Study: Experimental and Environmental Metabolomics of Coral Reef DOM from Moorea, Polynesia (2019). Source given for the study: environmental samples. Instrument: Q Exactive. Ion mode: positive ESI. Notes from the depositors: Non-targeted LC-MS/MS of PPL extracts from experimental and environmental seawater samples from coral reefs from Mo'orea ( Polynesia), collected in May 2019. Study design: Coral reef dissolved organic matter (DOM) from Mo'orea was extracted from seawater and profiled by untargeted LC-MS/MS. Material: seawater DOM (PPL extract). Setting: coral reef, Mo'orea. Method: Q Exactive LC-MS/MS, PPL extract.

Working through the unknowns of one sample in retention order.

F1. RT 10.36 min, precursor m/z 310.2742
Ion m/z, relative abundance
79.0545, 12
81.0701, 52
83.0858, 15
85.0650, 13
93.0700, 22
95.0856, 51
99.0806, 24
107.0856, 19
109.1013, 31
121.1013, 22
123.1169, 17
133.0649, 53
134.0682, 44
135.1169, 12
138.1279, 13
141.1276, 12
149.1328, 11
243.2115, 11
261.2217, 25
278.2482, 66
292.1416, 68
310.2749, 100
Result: The ion is C19H36NO2+.
Assigned peaks: m/z 79.0545 C6H7+; m/z 81.0701 C6H9+; m/z 83.0858 C6H11+; m/z 85.0650 C5H9O+; m/z 93.0700 C7H9+; m/z 95.0856 C7H11+; m/z 99.0806 C6H11O+; m/z 107.0856 C8H11+; m/z 109.1013 C8H13+; m/z 121.1013 C9H13+ loss of C10H23NO2; m/z 123.1169 C9H15+ loss of C10H21NO2; m/z 133.0649 C9H9O+ loss of C10H27NO; m/z 135.1169 C10H15+ loss of C9H21NO2; m/z 138.1279 C9H16N+ loss of C10H20O2; m/z 141.1276 C9H17O+ loss of C10H19NO; m/z 149.1328 C11H17+ loss of C8H19NO2; m/z 243.2115 C18H27+ loss of CH9NO2; m/z 261.2217 C18H29O+ loss of CH7NO; m/z 278.2482 C18H32NO+ loss of CH4O; m/z 310.2749 precursor

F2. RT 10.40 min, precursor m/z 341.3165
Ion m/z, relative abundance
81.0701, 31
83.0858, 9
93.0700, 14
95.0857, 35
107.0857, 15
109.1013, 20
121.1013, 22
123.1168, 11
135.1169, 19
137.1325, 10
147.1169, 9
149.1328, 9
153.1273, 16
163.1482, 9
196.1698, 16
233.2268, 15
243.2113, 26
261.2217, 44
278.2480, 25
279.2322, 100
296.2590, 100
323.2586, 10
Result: Ion formula probably C20H41N2O2+. Another ion of the same compound would help confirm this.
Assigned peaks: m/z 81.0701 C6H9+; m/z 83.0858 C6H11+; m/z 93.0700 C7H9+; m/z 95.0857 C7H11+; m/z 107.0857 C8H11+; m/z 109.1013 C8H13+; m/z 121.1013 C9H13+; m/z 123.1168 C9H15+; m/z 135.1169 C10H15+; m/z 137.1325 C10H17+; m/z 147.1169 C11H15+ loss of C9H26N2O2; m/z 149.1328 C11H17+ loss of C9H24N2O2; m/z 153.1273 C10H17O+ loss of C10H24N2O; m/z 163.1482 C12H19+ loss of C8H22N2O2; m/z 196.1698 C12H22NO+ loss of C8H19NO; m/z 233.2268 C17H29+ loss of C3H12N2O2; m/z 278.2480 C18H32NO+ loss of C2H9NO; m/z 296.2590 C18H34NO2+ loss of C2H7N

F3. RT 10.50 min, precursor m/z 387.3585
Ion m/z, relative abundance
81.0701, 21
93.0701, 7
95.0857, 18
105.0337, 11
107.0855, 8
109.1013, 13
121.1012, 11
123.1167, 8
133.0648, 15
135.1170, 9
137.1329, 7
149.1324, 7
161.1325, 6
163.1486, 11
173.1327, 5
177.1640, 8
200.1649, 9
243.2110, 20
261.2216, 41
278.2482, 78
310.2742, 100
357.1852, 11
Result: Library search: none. Ranked ion formulas (unconfirmed): C22H47N2O3+ (score 0.18, explains 72%). Fragments with one fitting formula: 173.1327 C13H17+, 163.1486 C12H19+, 161.1325 C12H17+, 149.1324 C11H17+, 137.1329 C10H17+, 135.1170 C10H15+, 123.1167 C9H15+, 121.1012 C9H13+, 109.1013 C8H13+, 107.0855 C8H11+, 95.0857 C7H11+, 93.0701 C7H9+, 81.0701 C6H9+.

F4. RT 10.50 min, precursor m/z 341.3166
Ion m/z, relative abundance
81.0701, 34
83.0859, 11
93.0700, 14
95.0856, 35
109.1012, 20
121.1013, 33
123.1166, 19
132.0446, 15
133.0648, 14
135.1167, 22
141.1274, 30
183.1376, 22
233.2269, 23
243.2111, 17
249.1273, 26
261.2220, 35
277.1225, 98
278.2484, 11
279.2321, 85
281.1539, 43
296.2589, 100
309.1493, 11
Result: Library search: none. Formula: undetermined. Losses from the precursor: C2H7N to 296.2589. Fragments with one fitting formula: 135.1167 C10H15+, 123.1166 C9H15+, 121.1013 C9H13+, 109.1012 C8H13+, 95.0856 C7H11+, 93.0700 C7H9+, 83.0859 C6H11+, 81.0701 C6H9+.

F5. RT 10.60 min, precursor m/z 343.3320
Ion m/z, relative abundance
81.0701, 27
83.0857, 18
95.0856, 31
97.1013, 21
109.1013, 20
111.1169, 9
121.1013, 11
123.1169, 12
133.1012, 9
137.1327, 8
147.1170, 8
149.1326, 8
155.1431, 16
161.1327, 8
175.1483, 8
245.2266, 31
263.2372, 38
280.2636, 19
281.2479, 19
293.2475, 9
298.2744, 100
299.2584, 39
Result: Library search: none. Formula: undetermined. Losses from the precursor: C2H7N to 298.2744. Fragments with one fitting formula: 137.1327 C10H17+, 133.1012 C10H13+, 123.1169 C9H15+, 121.1013 C9H13+, 111.1169 C8H15+, 109.1013 C8H13+, 97.1013 C7H13+, 95.0856 C7H11+, 83.0857 C6H11+, 81.0701 C6H9+.

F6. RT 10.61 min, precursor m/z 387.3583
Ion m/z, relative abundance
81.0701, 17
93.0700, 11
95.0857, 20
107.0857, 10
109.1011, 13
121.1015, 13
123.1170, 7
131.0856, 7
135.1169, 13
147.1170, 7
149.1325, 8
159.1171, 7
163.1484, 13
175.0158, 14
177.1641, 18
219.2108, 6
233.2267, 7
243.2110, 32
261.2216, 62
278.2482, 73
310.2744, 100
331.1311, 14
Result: Ion formula probably C22H47N2O3+. Another ion of the same compound would help confirm this.
Assigned peaks: m/z 81.0701 C6H9+; m/z 93.0700 C7H9+; m/z 95.0857 C7H11+; m/z 107.0857 C8H11+; m/z 109.1011 C8H13+; m/z 121.1015 C9H13+; m/z 123.1170 C9H15+; m/z 131.0856 C10H11+; m/z 135.1169 C10H15+; m/z 147.1170 C11H15+; m/z 149.1325 C11H17+; m/z 159.1171 C12H15+; m/z 163.1484 C12H19+; m/z 177.1641 C13H21+; m/z 310.2744 C19H36NO2+ loss of C3H11NO

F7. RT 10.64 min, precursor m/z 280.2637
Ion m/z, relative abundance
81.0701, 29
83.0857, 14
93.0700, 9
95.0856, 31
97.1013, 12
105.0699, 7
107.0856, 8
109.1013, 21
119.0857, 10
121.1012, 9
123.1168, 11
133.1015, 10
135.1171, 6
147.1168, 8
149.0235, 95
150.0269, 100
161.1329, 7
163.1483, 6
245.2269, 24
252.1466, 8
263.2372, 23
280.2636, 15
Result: Ion formula probably C18H34NO+.

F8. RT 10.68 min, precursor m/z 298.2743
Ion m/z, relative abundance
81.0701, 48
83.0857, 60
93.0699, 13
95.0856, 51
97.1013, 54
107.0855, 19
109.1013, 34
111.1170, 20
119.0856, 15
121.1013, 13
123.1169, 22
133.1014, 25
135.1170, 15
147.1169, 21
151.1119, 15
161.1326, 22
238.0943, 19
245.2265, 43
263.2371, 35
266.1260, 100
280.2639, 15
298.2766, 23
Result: The ion is C18H36NO2+. Likely class: Fatty Acyls.
Ranked candidates for C18H35NO2 [M+H]+: CCCCCCCCCC(=O)CCCCCCCC(N)=O (in silico) (17%); 8-(3-octyloxiran-2-yl)octanamide, CCCCCCCCC1OC1CCCCCCCC(N)=O (4%); none of these (79%)
Assigned peaks: m/z 81.0701 C6H9+; m/z 83.0857 C6H11+; m/z 93.0699 C7H9+; m/z 95.0856 C7H11+; m/z 97.1013 C7H13+; m/z 107.0855 C8H11+ loss of C10H25NO2; m/z 109.1013 C8H13+ loss of C10H23NO2; m/z 111.1170 C8H15+ loss of C10H21NO2; m/z 119.0856 C9H11+ loss of C9H25NO2; m/z 121.1013 C9H13+ loss of C9H23NO2; m/z 123.1169 C9H15+ loss of C9H21NO2; m/z 133.1014 C10H13+ loss of C8H23NO2; m/z 135.1170 C10H15+ loss of C8H21NO2; m/z 147.1169 C11H15+ loss of C7H21NO2; m/z 151.1119 C10H15O+ loss of C8H21NO; m/z 161.1326 C12H17+ loss of C6H19NO2; m/z 245.2265 C18H29+ loss of 2 H2O + NH3; m/z 263.2371 C18H31O+ loss of H2O + NH3; m/z 280.2639 C18H34NO+ loss of H2O; m/z 298.2766 precursor

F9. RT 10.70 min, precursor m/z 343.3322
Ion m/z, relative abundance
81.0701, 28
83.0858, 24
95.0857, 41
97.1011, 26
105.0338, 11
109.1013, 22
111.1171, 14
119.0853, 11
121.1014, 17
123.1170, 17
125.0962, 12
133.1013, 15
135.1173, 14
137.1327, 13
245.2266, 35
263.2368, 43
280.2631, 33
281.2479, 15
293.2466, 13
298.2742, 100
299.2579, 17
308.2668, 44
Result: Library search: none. Formula: undetermined. Losses from the precursor: C2H7N to 298.2742. Fragments with one fitting formula: 137.1327 C10H17+, 135.1173 C10H15+, 133.1013 C10H13+, 125.0962 C8H13O+, 123.1170 C9H15+, 121.1014 C9H13+, 119.0853 C9H11+, 111.1171 C8H15+, 109.1013 C8H13+, 97.1011 C7H13+, 95.0857 C7H11+, 83.0858 C6H11+, 81.0701 C6H9+.

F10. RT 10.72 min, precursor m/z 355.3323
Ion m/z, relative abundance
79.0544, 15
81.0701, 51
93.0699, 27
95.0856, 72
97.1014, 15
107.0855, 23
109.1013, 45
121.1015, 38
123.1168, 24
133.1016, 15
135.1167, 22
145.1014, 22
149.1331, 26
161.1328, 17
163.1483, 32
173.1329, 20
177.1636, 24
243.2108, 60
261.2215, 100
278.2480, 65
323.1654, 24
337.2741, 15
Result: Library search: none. Ranked ion formulas (unconfirmed): C21H43N2O2+ (score 0.36, explains 80%). Fragments with one fitting formula: 163.1483 C12H19+, 149.1331 C11H17+, 145.1014 C11H13+, 135.1167 C10H15+, 133.1016 C10H13+, 123.1168 C9H15+, 121.1015 C9H13+, 109.1013 C8H13+, 107.0855 C8H11+, 97.1014 C7H13+, 95.0856 C7H11+, 93.0699 C7H9+, 81.0701 C6H9+, 79.0544 C6H7+.

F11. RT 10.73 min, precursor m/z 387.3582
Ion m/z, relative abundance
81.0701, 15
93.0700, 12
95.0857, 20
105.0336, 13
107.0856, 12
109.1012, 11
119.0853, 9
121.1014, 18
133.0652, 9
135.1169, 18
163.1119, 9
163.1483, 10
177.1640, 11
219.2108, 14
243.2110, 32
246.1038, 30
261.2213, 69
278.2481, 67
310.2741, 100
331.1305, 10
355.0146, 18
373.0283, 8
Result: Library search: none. Formula: undetermined. Fragments with one fitting formula: 163.1483 C12H19+, 163.1119 C11H15O+, 135.1169 C10H15+, 121.1014 C9H13+, 119.0853 C9H11+, 109.1012 C8H13+, 107.0856 C8H11+, 95.0857 C7H11+, 93.0700 C7H9+, 81.0701 C6H9+.

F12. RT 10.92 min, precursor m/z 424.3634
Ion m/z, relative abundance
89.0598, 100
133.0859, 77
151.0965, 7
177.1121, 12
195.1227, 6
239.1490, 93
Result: Likely Laureth-5, CCCCCCCCCCCCOCCOCCOCCOCCOCCO or a close isomer (C22H46O6, [M+NH4]+).
Ranked candidates for C22H46O6 [M+NH4]+: Laureth-5, CCCCCCCCCCCCOCCOCCOCCOCCOCCO (49%); CCCCCCCCCCC(C)OCCOCCOCCOCCOCCO (17%); CCCCCCCCCC(CC)OCCOCCOCCOCCOCCO (9%); CCCCCCCC(CCCC)OCCOCCOCCOCCOCCO (4%); none of these (21%)
Assigned peaks: m/z 151.0965 C6H15O4+; m/z 195.1227 C8H19O5+; m/z 239.1490 C10H23O6+ loss of C12H27N

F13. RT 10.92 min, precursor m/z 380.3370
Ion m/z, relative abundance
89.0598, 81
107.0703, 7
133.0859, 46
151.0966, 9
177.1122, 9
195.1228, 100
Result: [M+NH4]+ of C20H42O5; a weak lead is 3,6,9,12-Tetraoxatetracosan-1-ol, CCCCCCCCCCCCOCCOCCOCCOCCO or something close to it.
Ranked candidates for C20H42O5 [M+NH4]+: 3,6,9,12-Tetraoxatetracosan-1-ol, CCCCCCCCCCCCOCCOCCOCCOCCO (69%); 2-[2-[2-(2-dodecan-2-yloxyethoxy)ethoxy]ethoxy]ethanol, CCCCCCCCCCC(C)OCCOCCOCCOCCO (9%); 2-[2-[2-(2-dodecan-3-yloxyethoxy)ethoxy]ethoxy]ethanol, CCCCCCCCCC(CC)OCCOCCOCCOCCO (6%); none of these (16%)
Assigned peaks: m/z 107.0703 C4H11O3+; m/z 151.0966 C6H15O4+; m/z 195.1228 C8H19O5+ loss of C12H27N

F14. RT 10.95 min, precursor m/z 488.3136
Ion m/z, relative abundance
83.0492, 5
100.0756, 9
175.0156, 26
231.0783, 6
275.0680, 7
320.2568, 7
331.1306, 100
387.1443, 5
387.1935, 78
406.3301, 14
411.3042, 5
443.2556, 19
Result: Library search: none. Ranked ion formulas (unconfirmed): C25H47NO6P+ (score 0.34, explains 89%). Losses from the precursor: C2H7N to 443.2556.

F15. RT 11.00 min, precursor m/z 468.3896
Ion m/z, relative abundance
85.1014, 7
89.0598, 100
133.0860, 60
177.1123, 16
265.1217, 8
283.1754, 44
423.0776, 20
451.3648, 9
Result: Ion C24H54NO7+, likely [M+NH4]+ of C24H50O7; structure open.
Ranked candidates for C24H50O7 [M+NH4]+: Hexaethylene glycol monododecyl ether, CCCCCCCCCCCCOCCOCCOCCOCCOCCOCCO (38%); CCCCCCCCCCC(C)OCCOCCOCCOCCOCCOCCO (in silico) (5%); none of these (57%)
Assigned peaks: m/z 85.1014 C6H13+; m/z 283.1754 C12H27O7+ loss of C12H27N; m/z 451.3648 C24H51O7+ loss of NH3

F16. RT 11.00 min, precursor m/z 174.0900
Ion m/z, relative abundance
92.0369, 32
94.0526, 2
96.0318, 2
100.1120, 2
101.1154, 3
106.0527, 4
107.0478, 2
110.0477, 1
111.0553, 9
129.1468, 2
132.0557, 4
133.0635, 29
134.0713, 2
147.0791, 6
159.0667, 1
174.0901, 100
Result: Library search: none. Formula: undetermined. Losses from the precursor: HCN to 147.0791. Fragments with one fitting formula: 134.0713 C7H8N3+, 132.0557 C7H6N3+, 100.1120 C6H14N+.

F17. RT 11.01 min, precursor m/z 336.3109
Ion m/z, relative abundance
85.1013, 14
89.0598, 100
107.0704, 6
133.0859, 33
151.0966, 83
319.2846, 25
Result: Likely Triethylene Glycol Monododecyl Ether, CCCCCCCCCCCCOCCOCCOCCO or a close isomer (C18H38O4, [M+NH4]+).
Ranked candidates for C18H38O4 [M+NH4]+: Triethylene Glycol Monododecyl Ether, CCCCCCCCCCCCOCCOCCOCCO (72%); 2-[2-[2-(10-methylundecoxy)ethoxy]ethoxy]ethanol, CC(C)CCCCCCCCCOCCOCCOCCO (6%); 2-[2-[2-(3-methylundecoxy)ethoxy]ethoxy]ethanol, CCCCCCCCC(C)CCOCCOCCOCCO (5%); 2-[2-[2-(9-methylundecoxy)ethoxy]ethoxy]ethanol, CCC(C)CCCCCCCCOCCOCCOCCO (4%); 2-[2-[2-(5-methylundecoxy)ethoxy]ethoxy]ethanol, CCCCCCC(C)CCCCOCCOCCOCCO (3%); none of these (10%)
Assigned peaks: m/z 85.1013 C6H13+; m/z 107.0704 C4H11O3+; m/z 151.0966 C6H15O4+ loss of C12H27N; m/z 319.2846 C18H39O4+ loss of NH3

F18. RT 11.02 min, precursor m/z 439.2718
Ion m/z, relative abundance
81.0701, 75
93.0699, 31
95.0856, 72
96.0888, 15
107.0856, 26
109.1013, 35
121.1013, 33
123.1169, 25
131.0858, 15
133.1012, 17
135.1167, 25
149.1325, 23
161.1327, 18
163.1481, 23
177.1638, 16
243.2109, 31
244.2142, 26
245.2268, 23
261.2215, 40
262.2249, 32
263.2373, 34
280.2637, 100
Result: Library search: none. Ranked ion formulas (unconfirmed): C25H35N4O3+ (score 0.09, explains 100%). Fragments with one fitting formula: 163.1481 C12H19+, 161.1327 C12H17+, 149.1325 C11H17+, 135.1167 C10H15+, 133.1012 C10H13+, 131.0858 C10H11+, 123.1169 C9H15+, 121.1013 C9H13+, 109.1013 C8H13+, 107.0856 C8H11+, 95.0856 C7H11+, 93.0699 C7H9+, 81.0701 C6H9+.

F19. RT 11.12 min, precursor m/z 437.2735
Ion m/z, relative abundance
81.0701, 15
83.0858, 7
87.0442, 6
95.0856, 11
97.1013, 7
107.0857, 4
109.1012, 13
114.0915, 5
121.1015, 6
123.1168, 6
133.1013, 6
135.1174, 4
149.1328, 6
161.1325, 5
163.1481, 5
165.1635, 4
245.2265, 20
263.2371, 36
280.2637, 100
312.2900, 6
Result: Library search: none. Formula: undetermined. Fragments with one fitting formula: 149.1328 C11H17+, 133.1013 C10H13+, 123.1168 C9H15+, 121.1015 C9H13+, 114.0915 C6H12NO+, 109.1012 C8H13+, 97.1013 C7H13+, 95.0856 C7H11+, 87.0442 C4H7O2+, 83.0858 C6H11+, 81.0701 C6H9+.

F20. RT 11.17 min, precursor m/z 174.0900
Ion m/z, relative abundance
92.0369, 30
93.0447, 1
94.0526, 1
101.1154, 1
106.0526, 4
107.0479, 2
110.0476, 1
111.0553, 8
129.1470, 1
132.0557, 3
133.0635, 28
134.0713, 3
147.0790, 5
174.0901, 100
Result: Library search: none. Formula: undetermined. Losses from the precursor: HCN to 147.0790. Fragments with one fitting formula: 134.0713 C7H8N3+, 132.0557 C7H6N3+.

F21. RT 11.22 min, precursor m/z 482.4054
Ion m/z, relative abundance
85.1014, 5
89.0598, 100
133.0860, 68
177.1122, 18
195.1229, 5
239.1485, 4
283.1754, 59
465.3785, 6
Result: Ion C25H56NO7+, likely [M+NH4]+ of C25H52O7; structure open. Likely class: Organooxygen compounds.
Ranked candidates for C25H52O7 [M+NH4]+: CCCCCCCCCCCCCOCCOCCOCCOCCOCCOCCO (27%); CCCCCCCCCCCC(C)OCCOCCOCCOCCOCCOCCO (in silico) (8%); none of these (65%)
Assigned peaks: m/z 85.1014 C6H13+; m/z 195.1229 C8H19O5+; m/z 239.1485 C10H23O6+; m/z 283.1754 C12H27O7+ loss of C13H29N; m/z 465.3785 C25H53O7+ loss of NH3

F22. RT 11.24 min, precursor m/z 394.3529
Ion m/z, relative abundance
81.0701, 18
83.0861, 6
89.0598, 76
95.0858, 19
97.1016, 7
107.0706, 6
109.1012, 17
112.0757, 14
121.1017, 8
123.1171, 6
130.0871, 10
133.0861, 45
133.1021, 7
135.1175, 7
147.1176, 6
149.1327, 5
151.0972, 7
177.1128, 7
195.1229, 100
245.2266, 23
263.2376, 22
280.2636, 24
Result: Ion formula probably C21H48NO5+.
Assigned peaks: m/z 81.0701 C6H9+; m/z 83.0861 C6H11+; m/z 95.0858 C7H11+; m/z 97.1016 C7H13+; m/z 107.0706 C4H11O3+; m/z 109.1012 C8H13+; m/z 121.1017 C9H13+; m/z 123.1171 C9H15+; m/z 133.1021 C10H13+; m/z 135.1175 C10H15+; m/z 147.1176 C11H15+; m/z 149.1327 C11H17+; m/z 151.0972 C6H15O4+; m/z 195.1229 C8H19O5+ loss of C13H29N; m/z 263.2376 C18H31O+ loss of C3H17NO4; m/z 280.2636 C18H34NO+ loss of C3H14O4
